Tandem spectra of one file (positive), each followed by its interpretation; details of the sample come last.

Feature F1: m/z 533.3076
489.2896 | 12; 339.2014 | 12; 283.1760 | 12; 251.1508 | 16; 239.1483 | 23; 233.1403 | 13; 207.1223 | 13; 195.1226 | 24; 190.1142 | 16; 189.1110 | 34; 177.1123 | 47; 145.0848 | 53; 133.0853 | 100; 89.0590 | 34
Small ions: 89.0590 C4H9O2+. Often a marker: 89.0590 (polyethylene glycol unit); isomers are possible. Tentative formulas, best first: C28H46NaO8+, score 0.12; C30H45O8+, score 0.10. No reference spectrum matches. Retention time: 2.7 min.

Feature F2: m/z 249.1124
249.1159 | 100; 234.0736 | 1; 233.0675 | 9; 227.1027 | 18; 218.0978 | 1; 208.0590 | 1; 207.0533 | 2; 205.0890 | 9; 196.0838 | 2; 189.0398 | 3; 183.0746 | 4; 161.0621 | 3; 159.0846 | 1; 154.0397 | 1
Reads as calcium adduct ion (CaC9H20N3ONa+). Retention time: 2.7 min.

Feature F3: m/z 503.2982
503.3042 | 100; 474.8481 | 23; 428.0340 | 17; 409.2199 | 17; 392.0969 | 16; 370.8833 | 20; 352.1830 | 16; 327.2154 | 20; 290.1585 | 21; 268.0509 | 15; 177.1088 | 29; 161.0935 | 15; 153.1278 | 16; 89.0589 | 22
Small ions: 89.0589 C4H9O2+. Often a marker: 89.0589 (polyethylene glycol unit); isomers are possible. No confident formula. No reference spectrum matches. Retention time: 2.8 min.

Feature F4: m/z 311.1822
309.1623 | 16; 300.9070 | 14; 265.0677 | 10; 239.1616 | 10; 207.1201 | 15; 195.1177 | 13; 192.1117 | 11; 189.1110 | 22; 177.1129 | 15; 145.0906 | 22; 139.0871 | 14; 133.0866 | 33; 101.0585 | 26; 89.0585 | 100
Small ions: 89.0585 C4H9O2+. Often a marker: 89.0585 (polyethylene glycol unit); isomers are possible. Tentative formulas, best first: C12H27N2O7+, score 0.20. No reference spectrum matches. Retention time: 2.8 min.

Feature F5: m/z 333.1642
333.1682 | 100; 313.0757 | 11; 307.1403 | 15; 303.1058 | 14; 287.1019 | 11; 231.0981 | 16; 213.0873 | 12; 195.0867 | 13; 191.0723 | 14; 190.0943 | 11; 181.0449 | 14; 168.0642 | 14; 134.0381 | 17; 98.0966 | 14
Small ions: 98.0966 C6H12N+. No confident formula. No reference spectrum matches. Retention time: 2.9 min.

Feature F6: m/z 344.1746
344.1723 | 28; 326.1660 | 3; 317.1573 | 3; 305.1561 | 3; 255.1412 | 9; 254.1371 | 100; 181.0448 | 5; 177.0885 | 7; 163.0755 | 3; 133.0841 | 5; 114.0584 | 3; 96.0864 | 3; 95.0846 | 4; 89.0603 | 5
Tentative formulas, best first: C19H23FN3O2+, score 0.59. Top candidate: [M+H]+ of C19H22FN3O2. Under C19H23FN3O2+: peaks explained: 254.1371 C17H17FN+, 181.0448 C13H6F+. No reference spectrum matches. Retention time: 2.9 min.

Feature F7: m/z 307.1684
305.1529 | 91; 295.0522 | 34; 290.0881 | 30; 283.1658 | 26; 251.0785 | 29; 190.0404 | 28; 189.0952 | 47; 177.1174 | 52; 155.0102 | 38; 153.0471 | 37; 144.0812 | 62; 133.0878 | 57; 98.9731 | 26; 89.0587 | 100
Small ions: 89.0587 C4H9O2+. Often a marker: 89.0587 (polyethylene glycol unit); isomers are possible. Tentative formulas, best first: C13H27N2O4S+, score 0.12. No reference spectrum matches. Retention time: 3.0 min.

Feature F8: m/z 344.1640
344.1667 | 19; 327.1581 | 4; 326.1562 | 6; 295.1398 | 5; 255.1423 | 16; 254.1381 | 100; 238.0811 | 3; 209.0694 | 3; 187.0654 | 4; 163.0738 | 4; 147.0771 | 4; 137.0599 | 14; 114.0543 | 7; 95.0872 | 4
Tentative formulas, best first: C15H26N3O4S+, score 0.20. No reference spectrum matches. Retention time: 3.0 min.

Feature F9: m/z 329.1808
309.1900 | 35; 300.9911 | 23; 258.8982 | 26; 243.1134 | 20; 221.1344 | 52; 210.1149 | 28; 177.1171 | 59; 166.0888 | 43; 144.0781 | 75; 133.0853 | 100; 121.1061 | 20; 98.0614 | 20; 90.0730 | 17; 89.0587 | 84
Small ions: 89.0587 C4H9O2+. Often a marker: 89.0587 (polyethylene glycol unit); isomers are possible. No confident formula. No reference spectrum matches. Retention time: 3.0 min.

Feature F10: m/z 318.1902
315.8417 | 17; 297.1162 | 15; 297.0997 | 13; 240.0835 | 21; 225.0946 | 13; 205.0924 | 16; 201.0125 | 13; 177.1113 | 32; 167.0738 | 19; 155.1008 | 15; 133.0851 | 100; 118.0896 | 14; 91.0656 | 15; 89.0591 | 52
Small ions: 89.0591 C4H9O2+. Often a marker: 89.0591 (polyethylene glycol unit); isomers are possible. Tentative formulas, best first: C15H28NO6+, score 0.12. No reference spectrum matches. Retention time: 3.0 min.

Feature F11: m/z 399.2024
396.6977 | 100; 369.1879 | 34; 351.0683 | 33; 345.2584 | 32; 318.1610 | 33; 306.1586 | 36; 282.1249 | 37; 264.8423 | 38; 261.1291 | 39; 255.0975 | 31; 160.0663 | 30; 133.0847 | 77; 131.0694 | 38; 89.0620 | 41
No confident formula. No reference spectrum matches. Retention time: 3.1 min.

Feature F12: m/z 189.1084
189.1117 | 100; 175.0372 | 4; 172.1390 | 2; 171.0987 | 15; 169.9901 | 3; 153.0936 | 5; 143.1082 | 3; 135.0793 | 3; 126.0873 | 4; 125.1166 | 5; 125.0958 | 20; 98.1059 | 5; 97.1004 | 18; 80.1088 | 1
Neutral losses: H2O to 171.0987. No confident formula. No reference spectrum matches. Retention time: 3.1 min.

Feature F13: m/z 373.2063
363.2234 | 8; 327.1927 | 6; 283.1737 | 21 (C12H27O7+ (loss of C3H6O3)); 254.1447 | 6; 243.1556 | 7; 221.1362 | 20 (C10H21O5+); 188.1019 | 21; 178.1108 | 7; 177.1113 | 40 (C8H17O4+); 175.0953 | 15 (C8H15O4+); 144.0750 | 9; 135.1008 | 7 (C6H15O3+); 133.0848 | 100 (C6H13O3+); 89.0598 | 68 (C4H9O2+)
Tentative composition C15H33O10+. A better scan would help confirm this. Retention time: 3.1 min.

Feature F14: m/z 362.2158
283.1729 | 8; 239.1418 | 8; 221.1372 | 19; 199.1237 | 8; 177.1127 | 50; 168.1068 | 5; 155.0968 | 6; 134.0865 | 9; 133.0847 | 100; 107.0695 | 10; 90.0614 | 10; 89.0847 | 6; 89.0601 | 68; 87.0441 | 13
Small ions: 107.0695 C4H11O3+, 89.0601 C4H9O2+, 87.0441 C4H7O2+. Often a marker: 89.0601 (polyethylene glycol unit); isomers are possible. No confident formula. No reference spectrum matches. Retention time: 3.2 min.

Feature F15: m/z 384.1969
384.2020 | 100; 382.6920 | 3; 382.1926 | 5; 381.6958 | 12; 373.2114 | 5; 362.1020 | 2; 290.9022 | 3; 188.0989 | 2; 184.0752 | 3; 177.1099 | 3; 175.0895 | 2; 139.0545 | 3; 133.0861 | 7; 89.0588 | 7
Small ions: 89.0588 C4H9O2+. Often a marker: 89.0588 (polyethylene glycol unit); isomers are possible. No confident formula. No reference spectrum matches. Retention time: 3.2 min.

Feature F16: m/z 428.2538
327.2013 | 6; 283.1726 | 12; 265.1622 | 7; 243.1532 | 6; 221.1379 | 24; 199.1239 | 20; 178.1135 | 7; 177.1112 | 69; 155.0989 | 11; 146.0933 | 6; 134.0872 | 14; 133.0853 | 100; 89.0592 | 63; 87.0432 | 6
Small ions: 89.0592 C4H9O2+, 87.0432 C4H7O2+. Often a marker: 89.0592 (polyethylene glycol unit); isomers are possible. No confident formula. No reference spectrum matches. Retention time: 3.3 min.

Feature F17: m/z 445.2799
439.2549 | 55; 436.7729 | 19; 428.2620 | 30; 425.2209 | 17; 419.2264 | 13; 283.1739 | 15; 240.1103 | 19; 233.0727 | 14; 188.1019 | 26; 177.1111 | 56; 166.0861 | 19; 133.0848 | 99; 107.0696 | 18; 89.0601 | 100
Small ions: 107.0696 C4H11O3+, 89.0601 C4H9O2+. Often a marker: 89.0601 (polyethylene glycol unit); isomers are possible. No confident formula. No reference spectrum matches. Retention time: 3.3 min.

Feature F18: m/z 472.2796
283.1742 | 14 (C12H27O7+); 243.1501 | 8; 239.1476 | 9 (C10H23O6+); 221.1376 | 27 (C10H21O5+); 199.1253 | 12; 177.1115 | 72 (C8H17O4+); 164.1045 | 6; 155.0965 | 14; 134.0886 | 6; 133.0853 | 100 (C6H13O3+); 131.0674 | 9; 102.0674 | 8; 89.0589 | 60 (C4H9O2+); 87.0436 | 8 (C4H7O2+)
Tentative composition C20H42NO11+. A better scan would help confirm this. Retention time: 3.4 min.

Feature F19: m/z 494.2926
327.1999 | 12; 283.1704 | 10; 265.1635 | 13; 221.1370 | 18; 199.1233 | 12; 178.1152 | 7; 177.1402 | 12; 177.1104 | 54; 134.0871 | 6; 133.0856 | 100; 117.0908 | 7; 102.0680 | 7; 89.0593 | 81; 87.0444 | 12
Small ions: 89.0593 C4H9O2+, 87.0444 C4H7O2+. Often a marker: 89.0593 (polyethylene glycol unit); isomers are possible. No confident formula. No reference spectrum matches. Retention time: 3.5 min.

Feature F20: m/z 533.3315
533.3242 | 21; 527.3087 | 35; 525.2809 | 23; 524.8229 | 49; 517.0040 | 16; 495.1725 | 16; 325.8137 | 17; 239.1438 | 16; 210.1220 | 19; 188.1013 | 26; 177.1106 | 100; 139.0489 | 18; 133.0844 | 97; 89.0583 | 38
Tentative composition C27H49O10+. This spectrum alone may not be enough to confirm it. Some main peaks are unassigned, so the spectrum may be mixed. Retention time: 3.5 min.

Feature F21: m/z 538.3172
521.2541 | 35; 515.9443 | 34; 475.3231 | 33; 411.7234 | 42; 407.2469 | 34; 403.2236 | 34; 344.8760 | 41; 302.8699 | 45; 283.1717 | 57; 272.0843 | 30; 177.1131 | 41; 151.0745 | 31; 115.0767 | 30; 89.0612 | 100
Small ions: 89.0612 C4H9O2+. Often a marker: 89.0612 (polyethylene glycol unit); isomers are possible. No confident formula. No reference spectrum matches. Retention time: 3.6 min.

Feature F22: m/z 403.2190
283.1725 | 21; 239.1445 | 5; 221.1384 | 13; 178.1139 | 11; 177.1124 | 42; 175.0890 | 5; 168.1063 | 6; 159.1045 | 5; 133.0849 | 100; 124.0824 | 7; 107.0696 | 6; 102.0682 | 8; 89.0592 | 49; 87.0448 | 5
Small ions: 107.0696 C4H11O3+, 89.0592 C4H9O2+, 87.0448 C4H7O2+. Often a marker: 89.0592 (polyethylene glycol unit); isomers are possible. No confident formula. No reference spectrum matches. Retention time: 3.6 min.

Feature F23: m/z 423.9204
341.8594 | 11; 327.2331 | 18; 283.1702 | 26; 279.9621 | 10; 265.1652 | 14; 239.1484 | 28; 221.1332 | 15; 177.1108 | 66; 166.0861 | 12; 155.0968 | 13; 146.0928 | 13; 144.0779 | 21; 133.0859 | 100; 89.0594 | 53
Small ions: 89.0594 C4H9O2+. Often a marker: 89.0594 (polyethylene glycol unit); isomers are possible. No confident formula. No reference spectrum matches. Retention time: 3.7 min.

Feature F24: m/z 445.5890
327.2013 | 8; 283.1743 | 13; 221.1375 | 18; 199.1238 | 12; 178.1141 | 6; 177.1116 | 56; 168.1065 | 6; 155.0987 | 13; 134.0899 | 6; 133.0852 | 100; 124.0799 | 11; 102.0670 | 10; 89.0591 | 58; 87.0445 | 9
Small ions: 89.0591 C4H9O2+, 87.0445 C4H7O2+. Often a marker: 89.0591 (polyethylene glycol unit); isomers are possible. No confident formula. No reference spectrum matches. Retention time: 3.7 min.

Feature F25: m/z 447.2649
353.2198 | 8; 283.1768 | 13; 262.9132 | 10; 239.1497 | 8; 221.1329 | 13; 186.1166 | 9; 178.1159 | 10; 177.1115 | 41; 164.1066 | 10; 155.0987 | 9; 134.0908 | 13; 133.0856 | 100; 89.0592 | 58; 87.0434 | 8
Small ions: 89.0592 C4H9O2+, 87.0434 C4H7O2+. Often a marker: 89.0592 (polyethylene glycol unit); isomers are possible. No confident formula. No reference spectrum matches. Retention time: 3.7 min.

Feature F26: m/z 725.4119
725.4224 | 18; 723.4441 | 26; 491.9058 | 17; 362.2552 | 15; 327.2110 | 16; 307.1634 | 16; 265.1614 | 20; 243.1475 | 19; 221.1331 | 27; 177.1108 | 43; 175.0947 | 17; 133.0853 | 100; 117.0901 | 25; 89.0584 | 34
Small ions: 89.0584 C4H9O2+. Often a marker: 89.0584 (polyethylene glycol unit); isomers are possible. No confident formula. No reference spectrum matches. Retention time: 3.8 min.

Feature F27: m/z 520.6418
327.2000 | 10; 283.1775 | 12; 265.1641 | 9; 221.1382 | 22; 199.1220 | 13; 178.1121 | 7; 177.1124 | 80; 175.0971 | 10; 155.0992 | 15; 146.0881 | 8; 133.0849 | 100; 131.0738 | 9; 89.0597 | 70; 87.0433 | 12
Small ions: 89.0597 C4H9O2+, 87.0433 C4H7O2+. Often a marker: 89.0597 (polyethylene glycol unit); isomers are possible. No confident formula. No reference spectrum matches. Retention time: 3.8 min.

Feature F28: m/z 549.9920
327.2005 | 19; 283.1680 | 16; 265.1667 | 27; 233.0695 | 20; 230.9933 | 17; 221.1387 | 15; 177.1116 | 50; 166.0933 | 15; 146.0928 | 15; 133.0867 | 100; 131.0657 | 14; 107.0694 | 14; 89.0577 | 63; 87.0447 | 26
Small ions: 107.0694 C4H11O3+, 87.0447 C4H7O2+. No confident formula. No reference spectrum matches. Retention time: 3.9 min.

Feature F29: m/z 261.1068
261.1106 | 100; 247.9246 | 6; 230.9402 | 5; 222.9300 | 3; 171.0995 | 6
Tentative composition C13H18NaO4+. A better scan would help confirm this. Retention time: 4.0 min.

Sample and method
Sample origin: Homo sapiens
Acquired on: maXis
Study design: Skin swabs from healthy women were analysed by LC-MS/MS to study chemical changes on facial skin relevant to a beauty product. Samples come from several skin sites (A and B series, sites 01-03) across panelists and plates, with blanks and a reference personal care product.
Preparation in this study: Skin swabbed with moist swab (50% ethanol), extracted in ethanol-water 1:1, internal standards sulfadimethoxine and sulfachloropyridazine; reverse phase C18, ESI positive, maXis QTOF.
Run details: material: facial skin swab; clinical group: healthy; method: C18 reverse phase, ESI positive, maXis; extract: ethanol-water 1:1
Dataset: Shiseido skin samples
MassIVE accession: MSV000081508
